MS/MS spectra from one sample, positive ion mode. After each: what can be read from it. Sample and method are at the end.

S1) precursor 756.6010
184.051	7
247.224	6
259.226	19
260.227	4
276.254	100	C15H34NO3+
277.257	24
294.266	13
300.276	19
301.277	5
338.294	5
366.329	6
378.327	5
396.339	16	C28H44O+•
397.340	4
558.521	30
559.526	12
560.536	10
576.535	15	C37H70NO3+
577.537	9
738.590	10	C43H80NO8+
739.589	6
753.555	5
Tentative composition C43H82NO9+. This scan alone may not settle the call. Confidence 0.73. RT = 592 s

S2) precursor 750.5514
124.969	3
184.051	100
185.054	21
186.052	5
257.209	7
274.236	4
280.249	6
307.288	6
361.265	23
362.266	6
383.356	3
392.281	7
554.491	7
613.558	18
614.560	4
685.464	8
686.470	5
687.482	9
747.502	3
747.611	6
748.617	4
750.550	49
Tentative composition C41H77NNaO9+. Another ion of the same compound would help confirm this. RT = 557 s

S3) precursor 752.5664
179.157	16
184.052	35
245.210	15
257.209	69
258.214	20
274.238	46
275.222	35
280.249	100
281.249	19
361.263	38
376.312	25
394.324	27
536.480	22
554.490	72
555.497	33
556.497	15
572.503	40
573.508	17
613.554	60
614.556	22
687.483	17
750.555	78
Tentative composition C43H78NO9+. RT = 558 s

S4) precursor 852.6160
113.100	4
117.040	4
141.136	5
155.154	6
184.050	100
185.056	9
253.273	4
321.307	4
415.317	7
426.293	4
428.312	6
429.318	4
665.587	16	C45H77O3+
666.597	7	C41H81NO3P+
667.603	83	C45H79O3+
668.607	44
669.609	11
687.492	7
713.497	4
849.738	5
850.673	8
850.728	7
Tentative composition C48H87NO9P+. Confidence 0.52. RT = 585 s

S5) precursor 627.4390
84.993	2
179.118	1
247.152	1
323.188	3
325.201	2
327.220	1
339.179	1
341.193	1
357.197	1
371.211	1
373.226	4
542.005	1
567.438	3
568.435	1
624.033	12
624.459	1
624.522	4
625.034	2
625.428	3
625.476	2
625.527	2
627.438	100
Formula: undetermined. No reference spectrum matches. RT = 582 s

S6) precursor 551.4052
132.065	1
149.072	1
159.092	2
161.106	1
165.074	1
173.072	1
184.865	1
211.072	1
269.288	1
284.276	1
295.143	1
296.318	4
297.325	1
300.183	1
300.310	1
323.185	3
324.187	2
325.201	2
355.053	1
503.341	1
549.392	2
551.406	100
Low-mass fragments fit 159.092 C10H11N2+, 132.065 C5H10NO3+. Formula: undetermined. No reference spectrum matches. RT = 583 s

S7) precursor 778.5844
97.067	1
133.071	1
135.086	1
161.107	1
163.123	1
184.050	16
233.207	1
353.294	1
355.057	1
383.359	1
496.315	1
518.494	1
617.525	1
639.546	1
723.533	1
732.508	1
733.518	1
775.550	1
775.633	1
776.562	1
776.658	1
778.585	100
Tentative composition C43H81NNaO9+. Another ion of the same compound would help confirm this. Confidence 0.69. RT = 594 s

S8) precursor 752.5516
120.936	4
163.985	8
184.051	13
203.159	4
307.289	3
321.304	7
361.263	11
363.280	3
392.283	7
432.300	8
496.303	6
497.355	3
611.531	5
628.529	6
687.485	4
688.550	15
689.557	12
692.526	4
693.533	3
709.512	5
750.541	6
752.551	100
Precursor loses C2H8NO4P to 611.531. Formula: undetermined. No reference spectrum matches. RT = 587 s

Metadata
Organism or sample type: Sarcophyton glaucum
Acquired on: maXis
Latitude and longitude as deposited: 7.70 N, 134.56 E
Extract: dichloromethane-methanol (1:1)
Genotype: clade F
Material: soft coral tissue, dried
Method: C18 reverse phase, ESI positive, maXis
Study: Sarcophyton coral samples from Palau
Tags: coral
MassIVE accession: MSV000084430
